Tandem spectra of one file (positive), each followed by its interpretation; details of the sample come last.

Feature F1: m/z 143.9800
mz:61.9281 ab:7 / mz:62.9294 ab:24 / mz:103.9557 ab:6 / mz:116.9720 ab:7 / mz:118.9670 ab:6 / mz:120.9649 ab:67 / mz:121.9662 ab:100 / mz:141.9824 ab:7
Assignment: Likely inorganic or metal-containing ion. RT = 695 s

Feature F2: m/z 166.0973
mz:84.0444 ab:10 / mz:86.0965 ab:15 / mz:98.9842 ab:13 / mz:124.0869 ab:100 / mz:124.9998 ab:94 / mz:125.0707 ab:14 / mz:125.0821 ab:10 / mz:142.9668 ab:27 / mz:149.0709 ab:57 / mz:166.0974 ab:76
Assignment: Best ion formula, uncertain: C8H12N3O+. RT = 704 s.
Peak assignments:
- 84.0444 C4H6NO+ (C4H6N2 lost)
- 124.0869 C6H10N3+ (C2H2O lost)
- 125.0707 C6H9N2O+ (C2H3N lost)
- 149.0709 C8H9N2O+ (NH3 lost)
- 166.0974 C8H12N3O+ precursor

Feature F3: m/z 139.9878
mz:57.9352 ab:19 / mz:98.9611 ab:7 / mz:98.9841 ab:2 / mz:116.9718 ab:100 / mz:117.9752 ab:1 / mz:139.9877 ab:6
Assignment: Likely inorganic or metal-containing ion. RT = 694 s

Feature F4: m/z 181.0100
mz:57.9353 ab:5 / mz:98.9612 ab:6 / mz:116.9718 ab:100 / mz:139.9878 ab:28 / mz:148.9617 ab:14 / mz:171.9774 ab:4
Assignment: Likely inorganic or metal-containing ion. RT = 703 s

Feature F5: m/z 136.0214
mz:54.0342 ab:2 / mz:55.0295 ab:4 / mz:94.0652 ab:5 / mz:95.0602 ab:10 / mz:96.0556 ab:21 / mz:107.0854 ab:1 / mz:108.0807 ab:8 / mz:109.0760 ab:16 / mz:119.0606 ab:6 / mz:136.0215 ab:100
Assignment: Likely inorganic or metal-containing ion. This scan alone may not settle the call. RT = 706 s

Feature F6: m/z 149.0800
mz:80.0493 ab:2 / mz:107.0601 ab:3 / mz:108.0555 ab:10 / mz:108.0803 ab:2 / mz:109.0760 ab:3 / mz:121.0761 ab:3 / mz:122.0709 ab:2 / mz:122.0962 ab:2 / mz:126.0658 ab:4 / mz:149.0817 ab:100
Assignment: Low-mass fragments fit 122.0709 C6H8N3+, 108.0555 C5H6N3+, 107.0601 C6H7N2+, 80.0493 C5H6N+. No formula scored well. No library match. RT = 705 s

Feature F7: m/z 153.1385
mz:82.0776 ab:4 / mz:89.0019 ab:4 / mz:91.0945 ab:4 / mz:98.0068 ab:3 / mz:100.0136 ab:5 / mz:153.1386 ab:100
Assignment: Best ion formula, uncertain: C9H17N2+. RT = 701 s

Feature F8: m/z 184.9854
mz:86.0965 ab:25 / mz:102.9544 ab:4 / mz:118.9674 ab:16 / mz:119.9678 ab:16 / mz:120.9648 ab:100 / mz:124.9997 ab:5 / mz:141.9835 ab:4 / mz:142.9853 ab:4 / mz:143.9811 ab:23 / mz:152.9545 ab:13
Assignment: Likely inorganic or metal-containing ion. RT = 697 s

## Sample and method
Organism: Homo sapiens
MS platform: Q Exactive
Sampling clock time: 8:05
Extract: methanol-water (4:1)
Time: Visit2
Method: C18 positive mode Q Exactive
Material: blood plasma
Clinical group: healthy baseline
Project: ONR Primary - Human-Plasma
Keywords: GNPS, metabolomics, sleep, humans
